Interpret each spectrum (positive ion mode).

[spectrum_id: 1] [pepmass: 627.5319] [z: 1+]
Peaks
91.0541=240 "C7H7+"
93.0698=165 "C7H9+"
95.0854=461 "C7H11+"
97.1011=137 "C7H13+"
105.0698=208 "C8H9+"
107.0854=106 "C8H11+"
109.1010=261 "C8H13+"
111.1168=78 "C8H15+"
117.0696=101 "C9H9+"
119.0853=283 "C9H11+"
121.1010=107 "C9H13+"
123.1167=138 "C9H15+"
131.0852=108 "C10H11+"
133.1010=206 "C10H13+"
145.1008=79 "C11H13+"
147.1164=96 "C11H15+"
171.1164=66 "C13H15+"
203.1788=217 "C15H23+"
267.2676=63 "C18H35O+"
341.3042=999 "C21H41O3+"
395.3152=90 "C24H43O4+"
627.5339=332 "C41H71O4+ precursor"
Annotation: Ion formula probably C41H71O4+. Observed at 49.1 min.

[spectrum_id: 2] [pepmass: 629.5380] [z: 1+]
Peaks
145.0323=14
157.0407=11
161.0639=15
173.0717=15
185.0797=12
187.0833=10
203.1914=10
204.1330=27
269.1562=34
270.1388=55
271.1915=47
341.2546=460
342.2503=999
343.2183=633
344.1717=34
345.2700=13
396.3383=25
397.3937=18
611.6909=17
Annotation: Ion formula probably C41H71O4+. The selected precursor is its M+2 isotope peak. Observed at 49.2 min.

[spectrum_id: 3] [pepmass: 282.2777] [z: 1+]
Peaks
95.0854=217 "C7H11+"
97.0647=96 "C6H9O+"
97.1010=313 "C7H13+"
100.0756=139 "C5H10NO+"
107.0853=85 "C8H11+"
109.1010=159 "C8H13+"
111.0803=114 "C7H11O+"
111.1166=218 "C8H15+"
114.0911=229 "C6H12NO+"
121.1009=160 "C9H13+"
123.1165=95 "C9H15+"
125.0958=111 "C8H13O+"
128.1066=169 "C7H14NO+"
135.1165=238 "C10H15+"
139.1113=90 "C9H15O+"
142.1222=110 "C8H16NO+"
149.1321=213 "C11H17+"
163.1477=129
177.1633=90
247.2414=490 "C18H31+"
265.2519=383 "C18H33O+"
282.2785=999 "C18H36NO+ precursor"
Annotation: Tentatively the lipid FA 18:1 amide (C18H35NO, [M+H]+). Estimated probability 0.53. Observed at 49.3 min.

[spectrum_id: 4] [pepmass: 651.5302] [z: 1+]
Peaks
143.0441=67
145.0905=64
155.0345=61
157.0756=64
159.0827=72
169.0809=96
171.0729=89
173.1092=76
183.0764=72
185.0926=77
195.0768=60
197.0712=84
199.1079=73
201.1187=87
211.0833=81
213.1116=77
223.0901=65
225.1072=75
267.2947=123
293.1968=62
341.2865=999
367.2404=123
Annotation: Ion formula C43H71O4+; adduct and structure open. A better scan would help confirm this. Observed at 49.4 min.

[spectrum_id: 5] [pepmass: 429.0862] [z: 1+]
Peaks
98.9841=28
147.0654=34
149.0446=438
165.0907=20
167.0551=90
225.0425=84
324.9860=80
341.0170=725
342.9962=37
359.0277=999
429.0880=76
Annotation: Reads as siloxane background ion. Estimated probability 0.95. Observed at 49.4 min.

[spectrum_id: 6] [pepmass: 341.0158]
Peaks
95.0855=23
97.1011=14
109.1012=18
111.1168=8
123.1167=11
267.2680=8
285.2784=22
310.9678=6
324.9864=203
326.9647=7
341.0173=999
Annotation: Low-mass fragments fit 123.1167 C9H15+, 109.1012 C8H13+, 97.1011 C7H13+, 95.0855 C7H11+. Observed at 49.4 min.

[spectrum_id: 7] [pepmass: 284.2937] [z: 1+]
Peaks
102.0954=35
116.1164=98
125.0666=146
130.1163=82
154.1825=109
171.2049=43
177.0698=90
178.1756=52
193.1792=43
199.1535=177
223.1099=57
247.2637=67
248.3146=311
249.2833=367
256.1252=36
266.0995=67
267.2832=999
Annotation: Ion formula C18H38NO+; adduct and structure open. Observed at 49.6 min.

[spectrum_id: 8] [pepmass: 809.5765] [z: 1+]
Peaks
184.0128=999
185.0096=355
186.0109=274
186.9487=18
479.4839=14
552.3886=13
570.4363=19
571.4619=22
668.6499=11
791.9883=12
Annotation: Tentatively the lipid PE 40:6 (C45H78NO8P, [M+NH4]+). Estimated probability 0.68. Observed at 50.0 min.

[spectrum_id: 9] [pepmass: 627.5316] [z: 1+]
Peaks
91.0541=247 "C7H7+"
93.0698=139 "C7H9+"
95.0854=462 "C7H11+"
97.1010=152 "C7H13+"
105.0697=230 "C8H9+"
107.0855=97 "C8H11+"
109.1009=276 "C8H13+"
111.1168=67 "C8H15+"
117.0695=118 "C9H9+"
119.0853=323 "C9H11+"
121.1011=115 "C9H13+"
123.1164=135 "C9H15+"
131.0851=121 "C10H11+"
133.1010=231 "C10H13+"
145.1008=86 "C11H13+"
147.1166=91 "C11H15+"
203.1788=209 "C15H23+"
267.2677=70 "C18H35O+"
269.2260=77 "C20H29+"
341.3040=999 "C21H41O3+"
395.3143=113 "C24H43O4+"
627.5330=328 "C41H71O4+ precursor"
Annotation: Ion formula probably C41H71O4+. Observed at 50.2 min.

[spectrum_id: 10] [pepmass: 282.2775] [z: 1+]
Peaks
95.0854=219 "C7H11+"
97.0647=94 "C6H9O+"
97.1011=333 "C7H13+"
100.0756=151 "C5H10NO+"
107.0854=90 "C8H11+"
109.1010=180 "C8H13+"
111.0803=121 "C7H11O+"
111.1167=203 "C8H15+"
114.0911=236 "C6H12NO+"
121.1010=180 "C9H13+"
123.1166=103 "C9H15+"
125.0959=100 "C8H13O+"
128.1067=179 "C7H14NO+"
135.1166=253 "C10H15+"
139.1114=97 "C9H15O+"
142.1223=111 "C8H16NO+"
149.1322=210 "C11H17+"
163.1478=133
177.1634=105
247.2415=544 "C18H31+"
265.2520=403 "C18H33O+"
282.2787=999 "C18H36NO+ precursor"
Annotation: Tentatively the lipid FA 18:1 amide (C18H35NO, [M+H]+). Estimated probability 0.53. Observed at 50.4 min.

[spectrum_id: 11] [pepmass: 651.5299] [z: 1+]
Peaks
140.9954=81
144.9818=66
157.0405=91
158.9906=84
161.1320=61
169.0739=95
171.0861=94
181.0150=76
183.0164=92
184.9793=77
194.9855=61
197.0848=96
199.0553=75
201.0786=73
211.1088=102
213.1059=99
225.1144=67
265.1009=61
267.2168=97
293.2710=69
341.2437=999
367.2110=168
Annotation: Ion formula C43H71O4+; adduct and structure open. A better scan would help confirm this. Much of the strong signal is not assigned to this ion. Observed at 50.4 min.

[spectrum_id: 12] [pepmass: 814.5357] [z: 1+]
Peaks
91.0540=189 "C7H7+"
93.0697=272 "C7H9+"
95.0853=174 "C7H11+"
105.0695=143 "C8H9+"
107.0852=205 "C8H11+"
109.1010=73 "C8H13+"
117.0698=135 "C9H9+"
119.0851=158 "C9H11+"
121.1009=173 "C9H13+"
131.0852=164 "C10H11+"
133.1008=115 "C10H13+"
135.1165=94 "C10H15+"
145.1010=126 "C11H13+"
147.1167=74 "C11H15+"
159.1161=81 "C12H15+"
161.1320=71 "C12H17+"
163.1476=133 "C12H19+"
354.2784=74 "C24H36NO+"
363.2881=88 "C23H39O3+"
385.2715=68
673.5165=999
716.4559=157 "C45H65O5P+•"
Annotation: Ion formula C47H77NO8P+; adduct and structure open. Likely class: Glycerophospholipids. Estimated probability 0.99. Observed at 50.4 min.

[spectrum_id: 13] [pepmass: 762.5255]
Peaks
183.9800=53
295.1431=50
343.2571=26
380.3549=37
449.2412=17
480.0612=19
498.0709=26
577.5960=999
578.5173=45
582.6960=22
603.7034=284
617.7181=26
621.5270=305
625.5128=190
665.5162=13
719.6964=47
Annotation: Ion formula probably C40H77NO10P+. Observed at 50.7 min.

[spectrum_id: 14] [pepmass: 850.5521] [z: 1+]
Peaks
183.9625=81
311.2192=10
341.3287=40
367.2220=40
506.4011=86
524.4595=12
651.5347=999 "C43H71O4+"
652.7278=14
665.4960=286
713.5234=17
749.6245=33
752.6267=39
763.5428=14
832.5228=116
Annotation: Ion formula probably C45H82NNaO10P+. This ion alone may not settle the call. Estimated probability 0.55. Observed at 50.8 min.

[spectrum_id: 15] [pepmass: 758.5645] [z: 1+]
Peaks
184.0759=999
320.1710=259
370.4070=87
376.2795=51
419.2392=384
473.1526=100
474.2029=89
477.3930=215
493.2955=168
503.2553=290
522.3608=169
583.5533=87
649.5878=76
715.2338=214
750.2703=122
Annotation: C42H81NO8P+; most likely C42H80NO8P as [M+H]+. No structure assigned. Observed at 50.8 min.

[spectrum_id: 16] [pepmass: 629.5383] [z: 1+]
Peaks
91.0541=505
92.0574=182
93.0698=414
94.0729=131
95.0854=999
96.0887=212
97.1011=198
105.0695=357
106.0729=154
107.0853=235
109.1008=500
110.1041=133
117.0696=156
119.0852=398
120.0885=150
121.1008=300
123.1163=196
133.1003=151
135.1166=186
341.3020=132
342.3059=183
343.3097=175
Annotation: Ion formula probably C41H71O4+. Observed at 50.8 min.

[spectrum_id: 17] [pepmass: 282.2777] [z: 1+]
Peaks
95.0854=105 "C7H11+"
97.1011=160 "C7H13+"
100.0756=80 "C5H10NO+"
109.1010=90 "C8H13+"
111.0803=62 "C7H11O+"
111.1167=115 "C8H15+"
114.0912=119 "C6H12NO+"
121.1010=89 "C9H13+"
123.1166=62 "C9H15+"
125.0959=49 "C8H13O+"
128.1067=95 "C7H14NO+"
135.1166=140 "C10H15+"
139.1114=54 "C9H15O+"
142.1223=68 "C8H16NO+"
149.1323=122 "C11H17+"
156.1380=53 "C9H18NO+"
163.1478=77
177.1634=59
191.1791=46
247.2415=372 "C18H31+"
265.2521=330 "C18H33O+"
282.2787=999 "C18H36NO+ precursor"
Annotation: Tentatively the lipid FA 18:1 amide (C18H35NO, [M+H]+). Estimated probability 0.53. Observed at 51.4 min.

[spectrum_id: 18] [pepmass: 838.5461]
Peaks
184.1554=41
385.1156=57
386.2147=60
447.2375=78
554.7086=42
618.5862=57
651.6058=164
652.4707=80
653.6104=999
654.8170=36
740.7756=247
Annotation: Tentatively the lipid PS 40:6 (C46H78NO10P, [M+H]+). The selected precursor is its M+2 isotope peak. Estimated probability 0.69. Observed at 51.4 min.

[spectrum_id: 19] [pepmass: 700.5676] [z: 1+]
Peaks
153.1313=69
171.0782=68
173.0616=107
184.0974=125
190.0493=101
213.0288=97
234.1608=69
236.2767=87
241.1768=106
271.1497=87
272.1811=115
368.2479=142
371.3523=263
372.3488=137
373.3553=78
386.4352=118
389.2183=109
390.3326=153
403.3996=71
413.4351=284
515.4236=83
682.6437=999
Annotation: Ion formula C40H78NO8+; adduct and structure open. A better scan would help confirm this. Observed at 51.6 min.

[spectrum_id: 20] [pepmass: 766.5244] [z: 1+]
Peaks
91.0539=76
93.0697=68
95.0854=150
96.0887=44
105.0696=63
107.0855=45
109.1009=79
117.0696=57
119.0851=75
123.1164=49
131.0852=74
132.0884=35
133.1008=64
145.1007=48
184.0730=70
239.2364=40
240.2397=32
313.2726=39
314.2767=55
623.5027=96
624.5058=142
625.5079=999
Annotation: Mass differences fit C2H8NO4P to 625.5079. Low-mass fragments fit 133.1008 C10H13+, 131.0852 C10H11+, 119.0851 C9H11+, 117.0696 C9H9+, 109.1009 C8H13+, 105.0696 C8H9+, 95.0854 C7H11+, 93.0697 C7H9+, 91.0539 C7H7+. Observed at 51.7 min.

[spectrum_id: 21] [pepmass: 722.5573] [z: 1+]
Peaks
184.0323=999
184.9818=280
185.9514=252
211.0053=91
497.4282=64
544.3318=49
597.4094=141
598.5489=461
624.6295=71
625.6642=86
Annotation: Ion formula probably C39H79NO8P+. The selected precursor is its M+2 isotope peak. Observed at 51.8 min.

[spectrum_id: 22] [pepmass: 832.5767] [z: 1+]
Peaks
184.0175=223
475.5358=14
549.1780=12
627.6141=18
648.6541=40
649.5679=116
650.9597=14
734.6884=12
762.6281=13
772.5612=163 "C44H80NNaO6P+"
773.5304=999 "C43H77NNaO7P+•"
774.4442=23
776.1617=13
814.5187=15
815.5107=11
Annotation: Ion formula probably C46H84NNaO8P+. A better scan would help confirm this. Estimated probability 0.65. Observed at 52.1 min.

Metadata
Source: Mus musculus
MS platform: LTQ Orbitrap Velos
Material: brain cortex
Strain: C57BL/6J
Method: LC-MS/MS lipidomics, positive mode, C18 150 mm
Treatment: wild-type West Nile virus
Time: 6 days
Extract: MPLEx chloroform/methanol, lipid phase
Dataset: Mouse cortex lipidome response to West Nile Virus
